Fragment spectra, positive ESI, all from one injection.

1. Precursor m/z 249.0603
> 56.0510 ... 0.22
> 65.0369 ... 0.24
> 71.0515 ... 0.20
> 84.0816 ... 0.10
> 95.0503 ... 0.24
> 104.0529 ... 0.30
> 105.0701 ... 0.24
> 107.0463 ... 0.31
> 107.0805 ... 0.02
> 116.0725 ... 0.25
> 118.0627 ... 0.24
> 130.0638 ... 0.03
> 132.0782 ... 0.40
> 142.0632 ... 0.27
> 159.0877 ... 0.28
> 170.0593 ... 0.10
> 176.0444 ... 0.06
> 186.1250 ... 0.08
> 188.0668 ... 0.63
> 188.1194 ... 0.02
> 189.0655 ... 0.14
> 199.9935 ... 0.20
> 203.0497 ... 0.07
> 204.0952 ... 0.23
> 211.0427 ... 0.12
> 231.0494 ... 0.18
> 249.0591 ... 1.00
Precursor loses H2O to 231.0494. No formula scored well. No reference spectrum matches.

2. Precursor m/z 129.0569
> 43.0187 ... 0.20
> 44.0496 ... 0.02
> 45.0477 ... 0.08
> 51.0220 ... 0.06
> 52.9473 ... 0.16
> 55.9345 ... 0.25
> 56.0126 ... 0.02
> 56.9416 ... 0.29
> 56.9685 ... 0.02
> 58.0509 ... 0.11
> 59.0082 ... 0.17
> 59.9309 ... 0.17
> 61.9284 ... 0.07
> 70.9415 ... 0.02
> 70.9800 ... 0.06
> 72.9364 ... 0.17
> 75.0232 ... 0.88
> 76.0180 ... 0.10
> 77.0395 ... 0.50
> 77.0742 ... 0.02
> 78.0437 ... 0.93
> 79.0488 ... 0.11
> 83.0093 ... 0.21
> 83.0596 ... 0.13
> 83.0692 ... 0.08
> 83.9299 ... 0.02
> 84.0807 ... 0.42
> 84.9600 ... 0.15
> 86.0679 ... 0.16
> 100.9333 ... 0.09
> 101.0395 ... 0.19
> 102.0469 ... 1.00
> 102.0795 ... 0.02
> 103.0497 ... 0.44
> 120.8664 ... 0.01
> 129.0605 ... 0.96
Precursor loses HCN to 102.0469. Small ions: 101.0395 C8H5+, 77.0395 C6H5+, 43.0187 C2H3O+. No formula scored well. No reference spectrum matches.

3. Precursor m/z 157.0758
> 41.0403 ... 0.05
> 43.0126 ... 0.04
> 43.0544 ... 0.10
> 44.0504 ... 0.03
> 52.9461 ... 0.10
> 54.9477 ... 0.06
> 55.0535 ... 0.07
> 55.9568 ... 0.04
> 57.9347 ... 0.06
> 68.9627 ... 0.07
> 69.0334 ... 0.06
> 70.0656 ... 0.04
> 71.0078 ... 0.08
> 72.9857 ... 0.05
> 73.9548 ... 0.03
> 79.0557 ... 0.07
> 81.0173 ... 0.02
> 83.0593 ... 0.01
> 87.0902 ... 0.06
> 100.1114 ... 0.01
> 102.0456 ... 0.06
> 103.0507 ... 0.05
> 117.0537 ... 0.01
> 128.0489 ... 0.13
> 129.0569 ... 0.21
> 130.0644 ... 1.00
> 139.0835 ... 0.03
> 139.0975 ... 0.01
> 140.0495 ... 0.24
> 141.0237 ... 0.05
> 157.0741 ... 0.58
Precursor loses NH3 to 140.0495, HCN to 130.0644. Ranked ion formulas (unconfirmed): C10H9N2+ (50% of fragment height). If right, neutral C10H8N2, [M+H]+. Assuming C10H9N2+: assigned ions: 140.0495 C10H6N+, 130.0644 C9H8N+, 128.0489 C9H6N+. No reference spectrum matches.

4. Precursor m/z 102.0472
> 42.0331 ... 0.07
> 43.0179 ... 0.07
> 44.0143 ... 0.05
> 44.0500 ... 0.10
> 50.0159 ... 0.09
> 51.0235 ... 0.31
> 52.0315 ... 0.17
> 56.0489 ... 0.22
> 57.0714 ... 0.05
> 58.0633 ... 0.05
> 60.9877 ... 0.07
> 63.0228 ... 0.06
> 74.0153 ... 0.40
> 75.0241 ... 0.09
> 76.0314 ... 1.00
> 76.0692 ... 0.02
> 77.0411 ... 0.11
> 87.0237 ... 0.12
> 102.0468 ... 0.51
Precursor loses C2H4 to 74.0153. Small ions: 63.0228 C5H3+. No formula scored well. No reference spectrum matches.

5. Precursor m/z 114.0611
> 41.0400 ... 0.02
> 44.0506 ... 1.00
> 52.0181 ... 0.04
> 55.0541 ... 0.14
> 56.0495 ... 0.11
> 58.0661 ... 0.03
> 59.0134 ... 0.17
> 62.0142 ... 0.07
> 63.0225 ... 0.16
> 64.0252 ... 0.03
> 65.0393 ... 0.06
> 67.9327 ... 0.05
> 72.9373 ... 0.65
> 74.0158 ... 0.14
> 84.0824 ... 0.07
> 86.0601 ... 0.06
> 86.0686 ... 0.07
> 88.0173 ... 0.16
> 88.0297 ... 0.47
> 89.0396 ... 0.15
No formula scored well. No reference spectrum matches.

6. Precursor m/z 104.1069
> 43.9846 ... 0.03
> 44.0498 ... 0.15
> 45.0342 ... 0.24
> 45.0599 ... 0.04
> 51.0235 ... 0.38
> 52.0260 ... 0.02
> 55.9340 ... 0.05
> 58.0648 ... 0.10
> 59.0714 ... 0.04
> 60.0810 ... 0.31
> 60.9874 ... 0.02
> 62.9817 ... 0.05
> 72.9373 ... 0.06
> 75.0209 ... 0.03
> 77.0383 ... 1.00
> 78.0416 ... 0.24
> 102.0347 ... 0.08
Precursor loses C3H9N to 45.0342. Small ions: 60.0810 C3H10N+, 58.0648 C3H8N+, 45.0342 C2H5O+, 44.0498 C2H6N+. No formula scored well. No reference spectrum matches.

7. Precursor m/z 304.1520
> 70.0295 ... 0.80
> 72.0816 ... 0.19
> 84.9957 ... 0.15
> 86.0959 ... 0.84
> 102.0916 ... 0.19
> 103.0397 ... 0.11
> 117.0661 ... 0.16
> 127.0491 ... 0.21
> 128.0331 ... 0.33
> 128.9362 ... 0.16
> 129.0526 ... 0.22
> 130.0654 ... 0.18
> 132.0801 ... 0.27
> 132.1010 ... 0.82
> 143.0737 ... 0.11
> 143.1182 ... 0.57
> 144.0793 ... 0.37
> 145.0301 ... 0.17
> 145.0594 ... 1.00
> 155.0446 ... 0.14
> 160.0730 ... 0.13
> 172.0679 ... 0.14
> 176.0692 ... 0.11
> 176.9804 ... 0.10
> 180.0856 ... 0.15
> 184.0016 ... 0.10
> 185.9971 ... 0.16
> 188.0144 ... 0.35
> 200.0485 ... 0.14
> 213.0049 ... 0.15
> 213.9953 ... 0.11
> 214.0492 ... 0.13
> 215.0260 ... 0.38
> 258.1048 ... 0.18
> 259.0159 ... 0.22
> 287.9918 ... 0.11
Tentative composition C12H22N3O6+. The call may need more than this one scan.
Fragment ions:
m/z 70.0295 C3H4NO+
m/z 72.0816 C4H10N+
m/z 86.0959 C5H12N+
m/z 102.0916 C5H12NO+
m/z 103.0397 C4H7O3+
m/z 117.0661 C4H9N2O2+
m/z 127.0491 C5H7N2O2+
m/z 128.0331 C5H6NO3+
m/z 130.0654 C9H8N+
m/z 132.0801 C9H10N+
m/z 132.1010 C6H14NO2+
m/z 143.1182 C7H15N2O+
m/z 144.0793 C10H10N+
m/z 145.0594 C5H9N2O3+
m/z 155.0446 C6H7N2O3+
m/z 176.0692 C10H10NO2+
m/z 180.0856 C6H14NO5+
Possible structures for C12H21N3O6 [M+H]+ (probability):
Nicotianamine, NC(CCNC(CCN1CCC1C(=O)O)C(=O)O)C(=O)O 30%
none of these 70%

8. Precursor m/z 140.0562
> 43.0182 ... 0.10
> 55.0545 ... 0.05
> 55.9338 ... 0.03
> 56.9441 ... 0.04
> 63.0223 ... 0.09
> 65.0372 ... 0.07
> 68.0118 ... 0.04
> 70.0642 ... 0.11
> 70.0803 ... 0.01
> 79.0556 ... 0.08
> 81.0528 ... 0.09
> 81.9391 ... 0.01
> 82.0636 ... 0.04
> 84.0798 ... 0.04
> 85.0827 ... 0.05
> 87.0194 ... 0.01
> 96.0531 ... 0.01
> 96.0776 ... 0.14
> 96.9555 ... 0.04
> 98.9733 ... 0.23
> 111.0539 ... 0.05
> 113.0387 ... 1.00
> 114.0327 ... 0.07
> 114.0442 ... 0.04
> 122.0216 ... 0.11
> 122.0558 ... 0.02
Small ions: 70.0642 C4H8N+. No formula scored well. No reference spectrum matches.

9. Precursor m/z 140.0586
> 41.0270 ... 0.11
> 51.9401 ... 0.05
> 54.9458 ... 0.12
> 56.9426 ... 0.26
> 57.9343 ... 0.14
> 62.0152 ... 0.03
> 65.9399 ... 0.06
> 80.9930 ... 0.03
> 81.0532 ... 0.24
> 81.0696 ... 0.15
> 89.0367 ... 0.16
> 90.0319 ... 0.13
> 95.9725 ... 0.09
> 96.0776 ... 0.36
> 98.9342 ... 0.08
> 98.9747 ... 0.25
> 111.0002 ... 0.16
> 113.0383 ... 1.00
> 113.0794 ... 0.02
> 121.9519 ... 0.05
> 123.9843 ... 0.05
No formula scored well. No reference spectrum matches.

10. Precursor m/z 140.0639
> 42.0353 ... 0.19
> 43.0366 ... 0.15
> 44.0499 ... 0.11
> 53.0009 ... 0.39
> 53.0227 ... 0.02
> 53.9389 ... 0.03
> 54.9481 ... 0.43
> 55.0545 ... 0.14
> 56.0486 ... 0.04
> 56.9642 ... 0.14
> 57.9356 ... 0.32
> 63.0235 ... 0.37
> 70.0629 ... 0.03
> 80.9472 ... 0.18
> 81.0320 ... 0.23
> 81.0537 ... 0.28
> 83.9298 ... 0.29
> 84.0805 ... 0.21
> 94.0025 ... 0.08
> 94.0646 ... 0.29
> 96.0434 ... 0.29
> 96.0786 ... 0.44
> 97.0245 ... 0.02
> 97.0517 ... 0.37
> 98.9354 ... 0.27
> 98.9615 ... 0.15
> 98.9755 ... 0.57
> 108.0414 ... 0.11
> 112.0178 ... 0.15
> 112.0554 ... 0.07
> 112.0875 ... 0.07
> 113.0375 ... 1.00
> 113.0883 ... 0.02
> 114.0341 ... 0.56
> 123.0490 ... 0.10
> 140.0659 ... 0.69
No formula scored well. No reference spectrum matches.

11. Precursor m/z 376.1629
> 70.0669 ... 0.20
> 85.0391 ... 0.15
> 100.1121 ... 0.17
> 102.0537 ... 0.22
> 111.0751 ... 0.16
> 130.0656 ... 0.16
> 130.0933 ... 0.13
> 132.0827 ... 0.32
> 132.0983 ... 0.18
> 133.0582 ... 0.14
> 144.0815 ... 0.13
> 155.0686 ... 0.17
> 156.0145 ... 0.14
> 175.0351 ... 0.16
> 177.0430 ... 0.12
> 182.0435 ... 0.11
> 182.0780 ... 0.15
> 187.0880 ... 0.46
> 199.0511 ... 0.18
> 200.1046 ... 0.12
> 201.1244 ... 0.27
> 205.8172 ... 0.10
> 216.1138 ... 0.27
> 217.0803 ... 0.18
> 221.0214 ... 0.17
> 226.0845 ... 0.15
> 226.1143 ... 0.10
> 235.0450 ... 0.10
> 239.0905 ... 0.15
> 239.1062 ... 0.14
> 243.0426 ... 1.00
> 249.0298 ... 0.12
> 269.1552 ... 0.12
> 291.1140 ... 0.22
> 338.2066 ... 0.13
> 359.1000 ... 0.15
Small ions: 144.0815 C10H10N+, 130.0656 C9H8N+, 102.0537 C4H8NO2+, 100.1121 C6H14N+, 85.0391 C3H5N2O+. Commonly read as 130.0656 (indole methylene), though other structures fit. Ranked ion formulas (unconfirmed): C15H22N9OS+ (91% of fragment height). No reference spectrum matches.

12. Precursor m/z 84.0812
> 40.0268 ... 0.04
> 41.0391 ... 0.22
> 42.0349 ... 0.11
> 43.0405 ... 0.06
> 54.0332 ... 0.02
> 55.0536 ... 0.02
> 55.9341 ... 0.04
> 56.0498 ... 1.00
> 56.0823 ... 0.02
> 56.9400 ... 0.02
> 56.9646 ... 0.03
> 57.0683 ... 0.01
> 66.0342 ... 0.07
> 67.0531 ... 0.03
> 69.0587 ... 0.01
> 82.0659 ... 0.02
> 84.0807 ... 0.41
C5H10N+; most likely C5H9N as [M+H]+. No structure assigned.
Fragment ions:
m/z 41.0391 C3H5+ loss of C2H5N
m/z 42.0349 C2H4N+ loss of C3H6
m/z 56.0498 C3H6N+ loss of C2H4
m/z 84.0807 C5H10N+ (precursor)

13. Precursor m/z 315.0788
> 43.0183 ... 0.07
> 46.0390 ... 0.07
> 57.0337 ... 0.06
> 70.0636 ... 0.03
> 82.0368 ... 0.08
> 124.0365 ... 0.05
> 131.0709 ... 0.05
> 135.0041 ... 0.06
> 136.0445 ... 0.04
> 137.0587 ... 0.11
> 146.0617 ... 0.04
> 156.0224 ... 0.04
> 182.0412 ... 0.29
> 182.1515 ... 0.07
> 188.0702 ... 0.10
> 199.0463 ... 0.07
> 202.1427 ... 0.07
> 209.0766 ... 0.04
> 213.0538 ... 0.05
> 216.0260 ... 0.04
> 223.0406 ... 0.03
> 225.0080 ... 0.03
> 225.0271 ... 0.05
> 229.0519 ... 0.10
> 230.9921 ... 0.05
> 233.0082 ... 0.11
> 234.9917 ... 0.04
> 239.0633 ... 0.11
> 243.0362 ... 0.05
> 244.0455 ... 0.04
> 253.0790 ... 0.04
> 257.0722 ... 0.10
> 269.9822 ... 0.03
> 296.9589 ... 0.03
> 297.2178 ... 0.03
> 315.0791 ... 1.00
Tentatively EDTA, O=C(O)CN(CCN(CC(=O)O)CC(=O)O)CC(=O)O (C10H16N2O8, [M+Na]+). Class: Carboxylic acids and derivatives.
Fragment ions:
m/z 43.0183 C2H3O+
m/z 57.0337 C3H5O+
m/z 124.0365 C4H7NNaO2+
m/z 131.0709 C6H11O3+
m/z 137.0587 C8H9O2+
m/z 182.0412 C6H9NNaO4+
m/z 223.0406 C5H12NaO8+ loss of C5H4N2
m/z 239.0633 C8H12N2NaO5+ loss of C2H4O3
m/z 244.0455 C9H10NO7+ loss of CH6NNaO
m/z 253.0790 C9H14N2NaO5+ loss of CH2O3
m/z 257.0722 C8H14N2NaO6+ loss of C2H2O2
m/z 315.0791 C10H16N2NaO8+ (precursor)
Possible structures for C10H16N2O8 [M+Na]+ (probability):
EDTA, O=C(O)CN(CCN(CC(=O)O)CC(=O)O)CC(=O)O 62%
none of these 38%

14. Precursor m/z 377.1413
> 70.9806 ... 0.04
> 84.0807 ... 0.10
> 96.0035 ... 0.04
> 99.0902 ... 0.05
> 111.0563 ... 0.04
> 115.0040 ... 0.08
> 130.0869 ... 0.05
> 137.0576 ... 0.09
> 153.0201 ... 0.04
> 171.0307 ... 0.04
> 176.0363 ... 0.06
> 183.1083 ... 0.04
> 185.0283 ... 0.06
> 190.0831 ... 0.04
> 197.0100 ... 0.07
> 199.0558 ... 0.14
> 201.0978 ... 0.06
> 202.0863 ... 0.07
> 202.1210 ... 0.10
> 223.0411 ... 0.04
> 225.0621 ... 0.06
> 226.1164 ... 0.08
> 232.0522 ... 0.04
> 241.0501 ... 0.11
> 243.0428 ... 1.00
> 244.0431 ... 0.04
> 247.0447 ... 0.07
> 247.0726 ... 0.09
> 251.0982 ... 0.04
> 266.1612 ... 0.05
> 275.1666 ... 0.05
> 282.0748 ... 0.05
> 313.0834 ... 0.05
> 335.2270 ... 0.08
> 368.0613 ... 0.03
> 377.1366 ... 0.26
Small ions: 99.0902 C5H11N2+, 84.0807 C5H10N+. No formula scored well. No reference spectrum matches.

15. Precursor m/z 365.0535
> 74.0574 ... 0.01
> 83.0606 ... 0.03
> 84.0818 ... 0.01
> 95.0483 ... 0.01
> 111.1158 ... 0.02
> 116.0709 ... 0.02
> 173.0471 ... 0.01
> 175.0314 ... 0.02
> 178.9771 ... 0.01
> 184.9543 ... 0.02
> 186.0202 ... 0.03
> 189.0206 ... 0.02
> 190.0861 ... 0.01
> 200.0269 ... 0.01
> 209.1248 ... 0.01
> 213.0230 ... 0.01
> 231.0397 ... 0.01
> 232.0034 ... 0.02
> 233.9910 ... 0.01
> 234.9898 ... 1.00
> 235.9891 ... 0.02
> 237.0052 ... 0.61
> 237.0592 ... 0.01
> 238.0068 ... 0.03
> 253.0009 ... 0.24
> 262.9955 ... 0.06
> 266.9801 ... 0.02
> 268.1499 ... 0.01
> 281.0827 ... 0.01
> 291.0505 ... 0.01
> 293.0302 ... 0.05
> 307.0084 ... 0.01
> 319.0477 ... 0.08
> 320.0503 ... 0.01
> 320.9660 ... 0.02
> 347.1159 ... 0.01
Ranked ion formulas (unconfirmed): C14H13N4O6S+ (87% of fragment height); C16H14ClN2O6+ (89% of fragment height). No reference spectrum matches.

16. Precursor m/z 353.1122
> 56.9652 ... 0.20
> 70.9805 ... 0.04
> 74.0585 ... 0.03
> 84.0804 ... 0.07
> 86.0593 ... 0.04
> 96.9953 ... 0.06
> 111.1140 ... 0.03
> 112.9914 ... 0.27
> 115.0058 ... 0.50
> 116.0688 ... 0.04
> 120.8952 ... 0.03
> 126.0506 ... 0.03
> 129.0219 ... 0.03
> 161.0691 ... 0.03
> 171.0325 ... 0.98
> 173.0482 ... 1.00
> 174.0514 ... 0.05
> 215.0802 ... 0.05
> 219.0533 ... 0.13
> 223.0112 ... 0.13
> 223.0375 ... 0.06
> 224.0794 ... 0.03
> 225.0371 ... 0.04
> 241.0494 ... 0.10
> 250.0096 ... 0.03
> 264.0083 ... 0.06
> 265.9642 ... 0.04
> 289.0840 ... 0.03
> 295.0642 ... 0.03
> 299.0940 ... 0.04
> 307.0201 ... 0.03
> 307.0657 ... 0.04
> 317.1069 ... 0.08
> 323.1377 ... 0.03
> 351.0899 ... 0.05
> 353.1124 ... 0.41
Precursor loses C6H12O6 to 173.0482. Small ions: 84.0804 C5H10N+. Ranked ion formulas (unconfirmed): C11H21N4O7S+ (80% of fragment height). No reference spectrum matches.

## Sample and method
Organism: Homo sapiens
Instrument: 6545 Q-TOF LC/MS
Data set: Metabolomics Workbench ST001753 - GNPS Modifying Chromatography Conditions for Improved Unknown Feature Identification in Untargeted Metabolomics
